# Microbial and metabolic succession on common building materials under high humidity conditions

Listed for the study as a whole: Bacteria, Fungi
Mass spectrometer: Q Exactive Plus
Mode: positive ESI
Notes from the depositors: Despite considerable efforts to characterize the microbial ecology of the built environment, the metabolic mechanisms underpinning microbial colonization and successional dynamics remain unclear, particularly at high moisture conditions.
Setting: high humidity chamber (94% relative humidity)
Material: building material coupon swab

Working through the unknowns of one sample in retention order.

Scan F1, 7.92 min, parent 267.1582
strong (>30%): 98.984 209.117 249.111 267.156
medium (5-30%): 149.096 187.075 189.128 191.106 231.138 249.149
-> Mass differences fit H2O to 249.149, 2 H2O to 231.138. Fragments with one fitting formula: 149.096 C10H13O+. No confident formula. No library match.

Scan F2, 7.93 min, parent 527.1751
strong (>30%): 181.049 [C9H9O4+]
medium (5-30%): 153.055 [C8H9O3+] 155.070 [C8H11O3+] 182.053 185.080 [C9H13O4+] 185.098 186.105
weak (<5%): 81.034 199.060 [C9H11O5+] 325.091 [C15H17O8+]
-> Tentatively COc1cc(C(=O)OCC2OC(Oc3cc(OC)c(OC)c(OC)c3)C(O)C(O)C2O)cc(OC)c1O or a related isomer (C24H30O13, [M+H]+).
Candidates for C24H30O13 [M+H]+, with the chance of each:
- COc1cc(C(=O)OCC2OC(Oc3cc(OC)c(OC)c(OC)c3)C(O)C(O)C2O)cc(OC)c1O 0.12
- COc1cc(OC)c(OC2OC(COC(=O)c3cc(OC)c(O)c(OC)c3)C(O)C(O)C2O)c(OC)c1 (in silico) 0.04
- other 0.84

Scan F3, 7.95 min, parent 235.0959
strong (>30%): 101.060 [C5H9O2+] 155.070 [C8H11O3+] 157.065 [C11H9O+] 159.065 [C7H11O4+] 173.081 175.074 [C11H11O2+] 189.091 [C12H13O2+] 217.106
medium (5-30%): 111.044 [C6H7O2+] 187.076 [C12H11O2+]
-> The ion is C13H15O4+. Possibly formed in the source.

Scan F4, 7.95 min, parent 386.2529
strong (>30%): 147.080 [C10H11O+] 229.158 269.188 [C19H25O+] 275.163 [C17H23O3+] 315.194 [C20H27O3+]
medium (5-30%): 107.049 [C7H7O+] 251.180 [C19H23+] 276.167 287.200 [C19H27O2+] 297.185 [C20H25O2+]
-> C20H36NO6+; most likely C20H32O6 as [M+NH4]+. No structure assigned. A better scan would help confirm this.

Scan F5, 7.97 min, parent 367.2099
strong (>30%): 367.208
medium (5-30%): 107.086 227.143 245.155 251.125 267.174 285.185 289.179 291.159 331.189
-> Mass differences fit 2 H2O to 331.189. Fragments with one fitting formula: 107.086 C8H11+. No confident formula. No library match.

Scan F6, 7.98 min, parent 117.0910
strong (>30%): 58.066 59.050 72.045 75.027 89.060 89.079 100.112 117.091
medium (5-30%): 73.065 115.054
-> Ion formula probably C6H13O2+.

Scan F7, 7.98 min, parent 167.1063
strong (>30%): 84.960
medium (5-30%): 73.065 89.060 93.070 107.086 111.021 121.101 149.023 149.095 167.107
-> C10H15O2+; most likely C10H14O2 as [M+H]+. No structure assigned. Much of the strong signal is not assigned to this ion.

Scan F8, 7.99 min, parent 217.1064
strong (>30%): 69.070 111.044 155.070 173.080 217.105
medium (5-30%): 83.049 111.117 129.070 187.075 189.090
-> Tentative formulas, best first: C10H17O5+ (83% of fragment height). The first would be C10H16O5 as [M+H]+. Under C10H17O5+: peaks explained: 173.080 C8H13O4+, 155.070 C8H11O3+, 111.117 C8H15+, 111.044 C6H7O2+, 83.049 C5H7O+, 69.070 C5H9+. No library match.

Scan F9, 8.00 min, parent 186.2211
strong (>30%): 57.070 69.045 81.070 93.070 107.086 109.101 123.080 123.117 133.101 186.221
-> The ion is C12H28N+. Much of the strong signal is not assigned to this ion.

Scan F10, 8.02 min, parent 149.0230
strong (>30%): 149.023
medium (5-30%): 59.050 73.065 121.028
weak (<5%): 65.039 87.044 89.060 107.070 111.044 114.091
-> The ion is C8H5O3+.

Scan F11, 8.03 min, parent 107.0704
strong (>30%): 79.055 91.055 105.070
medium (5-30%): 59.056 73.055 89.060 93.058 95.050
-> The ion is C4H11O3+. A better scan would help confirm this.

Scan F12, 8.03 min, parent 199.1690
strong (>30%): 69.071 [C5H9+] 74.097 111.117 [C8H15+]
medium (5-30%): 96.961 106.992 107.086 [C8H11+] 114.972 128.951 135.945 158.962
-> The ion is C12H23O2+. A better scan would help confirm this.

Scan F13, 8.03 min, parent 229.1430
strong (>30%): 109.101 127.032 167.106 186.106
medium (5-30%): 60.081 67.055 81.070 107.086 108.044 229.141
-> C12H21O4+; most likely C12H20O4 as [M+H]+. No structure assigned. Much of the strong signal is not assigned to this ion.

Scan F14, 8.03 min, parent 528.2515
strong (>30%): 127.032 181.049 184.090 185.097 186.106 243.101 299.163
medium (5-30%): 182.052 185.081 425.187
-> Tentative formulas, best first: C28H38N3O5S+ (96% of fragment height). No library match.

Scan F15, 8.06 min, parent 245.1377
strong (>30%): 62.061 97.102 [C7H13+] 107.086 [C8H11+] 121.101 [C9H13+] 125.096 [C8H13O+] 141.091 [C8H13O2+] 171.102 [C9H15O3+] 189.112 [C9H17O4+] 227.127 [C12H19O4+] 245.139 [precursor]
-> C12H21O5+; most likely C12H20O5 as [M+H]+. No structure assigned.

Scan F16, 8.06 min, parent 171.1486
strong (>30%): 69.070 [C5H9+] 72.045 [C3H6NO+] 89.071 [C3H9N2O+] 125.096 [C8H13O+] 171.149 [precursor]
medium (5-30%): 83.086 [C6H11+] 93.070 [C7H9+] 107.086 [C8H11+] 111.081 [C7H11O+] 153.091
-> C9H19N2O+; most likely C9H18N2O as [M+H]+. No structure assigned.

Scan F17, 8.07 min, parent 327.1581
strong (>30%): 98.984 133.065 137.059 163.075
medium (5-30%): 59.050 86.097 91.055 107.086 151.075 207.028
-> Fragments with one fitting formula: 107.086 C8H11+, 91.055 C7H7+, 86.097 C5H12N+, 59.050 C3H7O+. No confident formula. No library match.

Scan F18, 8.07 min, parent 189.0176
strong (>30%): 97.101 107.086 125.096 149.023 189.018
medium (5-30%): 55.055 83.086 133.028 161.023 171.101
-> Ion formula probably C10H5O4+. Much of the strong signal is not assigned to this ion.

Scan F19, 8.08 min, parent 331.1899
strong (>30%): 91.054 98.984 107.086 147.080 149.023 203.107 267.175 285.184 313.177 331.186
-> Mass differences fit CH2O2 to 285.184, CH2O2 + H2O to 267.175. Fragments with one fitting formula: 107.086 C8H11+, 91.054 C7H7+. No confident formula. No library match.

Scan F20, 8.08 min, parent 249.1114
strong (>30%): 118.078 [C9H10+•] 161.096 [C11H13O+] 215.127 249.112 [precursor]
medium (5-30%): 79.055 [C6H7+] 114.091 160.124 [C12H16+•] 187.076 [C12H11O2+] 203.143 231.138
-> Ion formula probably C14H17O4+.

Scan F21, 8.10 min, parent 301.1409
strong (>30%): 217.049 [C12H9O4+] 240.230
medium (5-30%): 95.086 [C7H11+] 163.112 [C11H15O+] 209.118 [C12H17O3+] 227.127 244.106 245.118 [C15H17O3+] 259.060 301.140 [precursor]
-> Ion formula probably C18H21O4+. A better scan would help confirm this.

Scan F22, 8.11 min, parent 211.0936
strong (>30%): 105.034 [C7H5O+] 107.086 [C8H11+] 149.059
medium (5-30%): 59.050 [C3H7O+] 81.070 [C6H9+] 89.060 [C4H9O2+] 95.086 [C7H11+] 105.070 [C8H9+] 135.117 211.094 [precursor]
-> C9H16NaO4+; most likely C9H16O4 as [M+Na]+. No structure assigned. Likely class: Fatty Acyls. Another ion of the same compound would help confirm this.

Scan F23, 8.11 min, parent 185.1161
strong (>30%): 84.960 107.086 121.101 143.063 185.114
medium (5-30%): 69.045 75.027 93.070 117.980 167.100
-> The ion is C10H17O3+. A better scan would help confirm this. Much of the strong signal is not assigned to this ion.

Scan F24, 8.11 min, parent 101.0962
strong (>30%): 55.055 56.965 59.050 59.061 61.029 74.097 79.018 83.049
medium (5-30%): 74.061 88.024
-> Ion formula probably C6H13O+. A better scan would help confirm this. Much of the strong signal is not assigned to this ion.

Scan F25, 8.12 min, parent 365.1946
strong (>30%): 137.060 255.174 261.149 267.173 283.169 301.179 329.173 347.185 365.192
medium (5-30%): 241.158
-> Mass differences fit H2O to 347.185, CH2O2 + H2O to 301.179. No confident formula. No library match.

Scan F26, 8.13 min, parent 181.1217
strong (>30%): 89.060 107.070 121.101 [C9H13+] 163.112 [C11H15O+] 181.122 [precursor]
medium (5-30%): 57.071 [C4H9+] 93.070 [C7H9+] 105.034 107.085 [C8H11+] 163.133
-> C11H17O2+; most likely C11H16O2 as [M+H]+. No structure assigned.
Candidates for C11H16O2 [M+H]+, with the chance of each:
- Dihydroactinidiolide, CC1(C)CCCC2(C)OC(=O)C=C12 0.05
- CC1=C(C)C2(C)CC(=O)OC2(C)C1 0.05
- other 0.90

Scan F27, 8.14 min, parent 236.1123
strong (>30%): 101.060 [C5H9O2+] 159.065 [C7H11O4+] 219.102
medium (5-30%): 81.034 [C5H5O+] 81.070 [C6H9+] 93.070 [C7H9+] 95.086 [C7H11+] 159.117 179.107 189.091
-> [M+NH4]+ of C9H14O6; best candidate, uncertain: triacetin, CC(=O)OCC(COC(C)=O)OC(C)=O.
Candidates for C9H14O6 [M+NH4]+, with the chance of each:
- triacetin, CC(=O)OCC(COC(C)=O)OC(C)=O 0.58
- other 0.42

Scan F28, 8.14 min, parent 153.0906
strong (>30%): 73.065 [C4H9O+] 107.086 [C8H11+] 135.044
medium (5-30%): 79.055 [C6H7+] 93.070 [C7H9+] 111.044 [C6H7O2+] 125.059 [C7H9O2+] 135.080 [C9H11O+] 135.117 153.091 [precursor]
-> C9H13O2+; most likely C9H12O2 as [M+H]+. No structure assigned.

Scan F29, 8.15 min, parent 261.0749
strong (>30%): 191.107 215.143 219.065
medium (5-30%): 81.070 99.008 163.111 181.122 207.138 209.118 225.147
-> C14H13O5+; most likely C14H12O5 as [M+H]+. No structure assigned.

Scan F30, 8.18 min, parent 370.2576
strong (>30%): 201.164 [C15H21+] 209.116 [C12H17O3+] 211.148 253.195 [C19H25+] 271.205 [C19H27O+] 299.200 [C20H27O2+] 317.209 [C20H29O3+]
medium (5-30%): 197.133 [C15H17+] 257.154 [C17H21O2+] 261.149
-> C20H36NO5+; most likely C20H32O5 as [M+NH4]+. No structure assigned.

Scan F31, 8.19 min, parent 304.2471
strong (>30%): 69.070 [C5H9+] 111.117 [C8H15+]
medium (5-30%): 75.026 112.120 113.060 [C6H9O2+] 137.060 [C8H9O2+] 241.159 286.218
weak (<5%): 107.086 199.169
-> [M+NH4]+ of C16H30O4, probably 2,2,4-Trimethyl-1,3-pentadienol diisobutyrate, CC(C)C(=O)OCC(C)(C)C(OC(=O)C(C)C)C(C)C.
Candidates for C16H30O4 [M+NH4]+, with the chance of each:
- 2,2,4-Trimethyl-1,3-pentadienol diisobutyrate, CC(C)C(=O)OCC(C)(C)C(OC(=O)C(C)C)C(C)C 0.85
- other 0.15

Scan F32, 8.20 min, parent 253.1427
strong (>30%): 211.075
medium (5-30%): 81.070 [C6H9+] 93.070 [C7H9+] 95.086 [C7H11+] 98.984 101.060 [C5H9O2+] 105.070 [C8H9+] 133.101 [C10H13+] 137.060 [C8H9O2+] 235.133 [C14H19O3+]
-> The ion is C14H21O4+.
Candidates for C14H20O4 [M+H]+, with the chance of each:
- Pestalotioprolide F, CC1CCCC(O)C=CC=CC(O)C=CC(=O)O1 0.09
- Pestalotioprolide G, CC1CCCC(O)C=CC=CC(=O)CCC(=O)O1 0.06
- nigrosporolide, CC1CCCC=CC(O)C=CC(O)C=CC(=O)O1 0.04
- Talaperoxide d, CC1(C)CCC(=O)C2(C)OOC3CC12CCC3=O 0.03
- other 0.78

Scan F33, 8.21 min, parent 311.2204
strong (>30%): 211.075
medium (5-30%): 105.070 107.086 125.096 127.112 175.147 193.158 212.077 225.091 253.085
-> The ion is C18H31O4+. A better scan would help confirm this. Much of the strong signal is not assigned to this ion.

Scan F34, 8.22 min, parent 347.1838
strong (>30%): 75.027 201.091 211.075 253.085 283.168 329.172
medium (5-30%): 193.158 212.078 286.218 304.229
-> C20H27O5+; most likely C20H26O5 as [M+H]+. No structure assigned. Much of the strong signal is not assigned to this ion.
